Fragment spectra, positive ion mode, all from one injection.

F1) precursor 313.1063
[211.0747]=20 "C14H11O2+"
[224.1831]=3
[253.0859]=100 "C16H13O3+"
[254.0902]=6
[313.1072]=63 "precursor"
-> Best ion formula, uncertain: C18H17O5+. RT = 3.9 min.
Ranked candidates for C18H16O5 [M+H]+: 0.26 Combretastatin D-1, O=C1CCc2ccc(O)c(c2)Oc2ccc(cc2)C2OC2CO1 | 0.04 O=C1CCc2ccc(O)c(c2)Oc2cccc(c2)C2OC2CO1 | 0.70 something else

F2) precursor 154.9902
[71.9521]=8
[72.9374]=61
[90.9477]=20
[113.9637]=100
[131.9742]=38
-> Likely inorganic or metal-containing ion. RT = 4.0 min

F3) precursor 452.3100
[64.9911]=4
[110.0715]=73 "C5H8N3+"
[140.0708]=11 "C7H10NO2+"
[152.0984]=6
[156.0770]=33 "C6H10N3O2+"
[178.2298]=5
[225.7782]=5
[277.7266]=6
[406.3070]=21 "C23H40N3O3+"
[452.3123]=100 "precursor"
-> C24H42N3O5+; most likely C24H41N3O5 as [M+H]+. No structure assigned. RT = 4.0 min.
Ranked candidates for C24H41N3O5 [M+H]+: 0.22 O=C(O)CCCCCCCCCCCCCCCCC(=O)NC(Cc1cnc[nH]1)C(=O)O (in silico) | 0.78 something else

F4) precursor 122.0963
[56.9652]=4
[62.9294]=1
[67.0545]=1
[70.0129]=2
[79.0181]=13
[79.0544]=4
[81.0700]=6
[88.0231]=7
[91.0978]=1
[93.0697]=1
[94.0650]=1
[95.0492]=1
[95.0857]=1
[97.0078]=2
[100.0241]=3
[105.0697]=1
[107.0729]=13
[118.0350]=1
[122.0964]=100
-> Composition C8H12N+; not identified further. RT = 4.1 min

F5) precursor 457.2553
[60.0531]=1
[71.9817]=1
[95.0854]=2 "C7H11+"
[102.0276]=1
[107.0853]=1 "C8H11+"
[109.1006]=3 "C8H13+"
[145.1014]=2 "C11H13+"
[183.9478]=1
[297.1206]=2
[329.3092]=2
[371.2244]=2
[401.3703]=1
[439.2447]=26 "C25H36NaO5+"
[440.2499]=3
[457.2560]=100 "precursor"
-> C25H38NaO6+; most likely C25H38O6 as [M+Na]+. No structure assigned. RT = 4.2 min

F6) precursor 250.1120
[69.0703]=14 "C5H9+"
[182.0495]=100 "C6H8N5S+"
[183.0519]=3
[194.0490]=19 "C7H8N5S+"
[250.1116]=39 "precursor"
-> [M+H]+ of C11H15N5S; best candidate, uncertain: N-(3-methylbut-2-enyl)-2-methylsulfanyl-7H-purin-6-amine, CSc1nc(NCC=C(C)C)c2[nH]cnc2n1. RT = 4.2 min.
Ranked candidates for C11H15N5S [M+H]+: 0.62 N-(3-methylbut-2-enyl)-2-methylsulfanyl-7H-purin-6-amine, CSc1nc(NCC=C(C)C)c2[nH]cnc2n1 | 0.38 something else

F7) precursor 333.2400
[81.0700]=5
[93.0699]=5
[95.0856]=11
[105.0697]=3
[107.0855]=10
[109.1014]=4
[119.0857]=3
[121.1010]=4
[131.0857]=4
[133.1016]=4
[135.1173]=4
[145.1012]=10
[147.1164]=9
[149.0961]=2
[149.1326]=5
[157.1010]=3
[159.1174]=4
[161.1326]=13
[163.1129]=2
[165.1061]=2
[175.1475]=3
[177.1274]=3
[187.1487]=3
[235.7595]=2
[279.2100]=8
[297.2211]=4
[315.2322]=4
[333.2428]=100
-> Tentative formulas, best first: C19H34NaO3+ (85% of fragment height). Low-mass fragments fit 149.1326 C11H17+, 147.1164 C11H15+, 135.1173 C10H15+, 133.1016 C10H13+, 131.0857 C10H11+, 121.1010 C9H13+, 119.0857 C9H11+, 109.1014 C8H13+, 107.0855 C8H11+, 105.0697 C8H9+, 95.0856 C7H11+, 93.0699 C7H9+, 81.0700 C6H9+. RT = 4.2 min

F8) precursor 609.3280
[124.0757]=12 "C7H10NO+"
[164.0709]=9 "C9H10NO2+"
[180.1020]=100 "C10H14NO2+"
[182.0813]=7 "C9H12NO3+"
[303.1700]=34 "C17H23N2O3+"
-> Best ion formula, uncertain: C33H45N4O7+. RT = 4.2 min

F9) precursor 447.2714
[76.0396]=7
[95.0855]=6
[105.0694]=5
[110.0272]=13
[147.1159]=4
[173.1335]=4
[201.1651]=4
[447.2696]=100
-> Best ion formula, uncertain: C24H40NaO6+. This scan alone may not settle the call. RT = 4.2 min

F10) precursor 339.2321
[60.9958]=5
[64.0384]=7
[81.0701]=8 "C6H9+"
[83.0860]=7 "C6H11+"
[86.8878]=6
[107.0492]=8 "C7H7O+"
[110.8735]=6
[133.0648]=9 "C9H9O+"
[137.0602]=9 "C8H9O2+"
[144.0808]=87
[171.1173]=26 "C13H15+"
[177.8761]=8
[185.1334]=10 "C14H17+"
[195.1179]=8
[197.1332]=10 "C15H17+"
[199.1492]=8
[211.1475]=10 "C16H19+"
[229.1235]=9
[231.1388]=13 "C15H19O2+"
[239.1430]=14 "C17H19O+"
[251.1786]=10 "C19H23+"
[257.1530]=60 "C17H21O2+"
[271.1714]=9
[283.1718]=10
[283.7919]=7
[303.2108]=10 "C23H27+"
[321.2215]=37 "C23H29O+"
[339.2328]=100 "precursor"
-> Best ion formula, uncertain: C23H31O2+. This scan alone may not settle the call. RT = 4.3 min

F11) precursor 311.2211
[53.9662]=40
[64.9223]=46
[64.9905]=41
[81.0704]=49 "C6H9+"
[93.0703]=61 "C7H9+"
[95.0854]=100 "C7H11+"
[107.0851]=53 "C8H11+"
[133.1011]=59 "C10H13+"
[145.1007]=51 "C11H13+"
[157.1010]=43 "C12H13+"
[169.1017]=95 "C13H13+"
[183.1167]=75
[228.2470]=50
[239.1783]=54 "C18H23+"
[251.9316]=50
[275.2009]=91 "C18H27O2+"
[285.1163]=54
[289.9477]=46
-> Best ion formula, uncertain: C18H31O4+. RT = 4.3 min.
Ranked candidates for C18H30O4 [M+H]+: 0.06 CC12COC(O)CC1CCC1C2CCC2(C)C(O)C(O)CC12 | 0.04 CC12COC3C(CCC4CC(O)CCC43C)C1CC(O)C2O | 0.90 something else

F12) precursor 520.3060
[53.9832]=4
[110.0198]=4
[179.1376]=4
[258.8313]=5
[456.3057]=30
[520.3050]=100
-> Composition C27H47NNaO5S+; not identified further. This scan alone may not settle the call. RT = 4.3 min

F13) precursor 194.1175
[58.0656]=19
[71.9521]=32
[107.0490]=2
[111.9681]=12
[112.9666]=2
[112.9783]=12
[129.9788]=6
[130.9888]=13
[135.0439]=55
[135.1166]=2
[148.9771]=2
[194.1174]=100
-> C11H16NO2+; most likely C11H16NO2 as [M]+. No structure assigned. RT = 4.4 min

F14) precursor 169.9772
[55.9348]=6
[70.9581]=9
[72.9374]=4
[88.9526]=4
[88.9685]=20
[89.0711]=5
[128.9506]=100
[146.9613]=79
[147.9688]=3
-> Likely inorganic or metal-containing ion. RT = 4.4 min

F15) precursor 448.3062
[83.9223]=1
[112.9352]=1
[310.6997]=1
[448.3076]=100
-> Best ion formula, uncertain: C26H42NO5+. RT = 4.4 min

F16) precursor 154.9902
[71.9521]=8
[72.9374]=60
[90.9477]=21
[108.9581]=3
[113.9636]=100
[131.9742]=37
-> Likely inorganic or metal-containing ion. RT = 4.4 min

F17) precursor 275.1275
[91.0546]=5 "C7H7+"
[105.0697]=4 "C8H9+"
[115.9526]=3
[131.0850]=3 "C10H11+"
[133.0648]=13 "C9H9O+"
[133.1010]=5 "C10H13+"
[147.1182]=3
[151.0757]=5 "C9H11O2+"
[161.0975]=3
[161.1141]=4
[179.0709]=4 "C10H11O3+"
[215.1817]=3
[275.1276]=100 "precursor"
-> Best ion formula, uncertain: C16H19O4+. RT = 4.4 min

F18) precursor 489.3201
[77.0126]=7
[99.0956]=5
[107.0853]=7 "C8H11+"
[135.1169]=6 "C10H15+"
[149.0963]=13 "C10H13O+"
[173.1325]=10 "C13H17+"
[177.2281]=6
[185.1326]=8 "C14H17+"
[189.1279]=10 "C13H17O+"
[199.1459]=6
[222.2337]=7
[377.1425]=6
[445.2866]=6
[489.3179]=100 "precursor"
-> Best ion formula, uncertain: C27H46NaO6+. This scan alone may not settle the call. RT = 4.4 min

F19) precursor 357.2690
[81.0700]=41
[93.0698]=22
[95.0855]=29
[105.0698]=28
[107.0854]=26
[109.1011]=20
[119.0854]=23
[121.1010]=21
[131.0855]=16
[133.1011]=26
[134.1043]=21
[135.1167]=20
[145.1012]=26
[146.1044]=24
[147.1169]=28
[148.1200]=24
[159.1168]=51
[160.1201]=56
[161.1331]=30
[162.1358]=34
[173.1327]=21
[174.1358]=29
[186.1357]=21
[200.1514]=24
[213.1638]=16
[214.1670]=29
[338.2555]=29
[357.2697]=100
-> Low-mass fragments fit 147.1169 C11H15+, 145.1012 C11H13+, 135.1167 C10H15+, 133.1011 C10H13+, 131.0855 C10H11+, 121.1010 C9H13+, 119.0854 C9H11+, 109.1011 C8H13+, 107.0854 C8H11+, 105.0698 C8H9+, 95.0855 C7H11+, 93.0698 C7H9+, 81.0700 C6H9+. RT = 4.5 min

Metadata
Species: Rattus norvegicus
Acquired on: Q Exactive
Setting: site MI
Material: cecum
Extract: 50% MeOH
Method: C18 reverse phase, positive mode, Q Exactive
Project: CMI - SEED - Cecum Metabolomics
MassIVE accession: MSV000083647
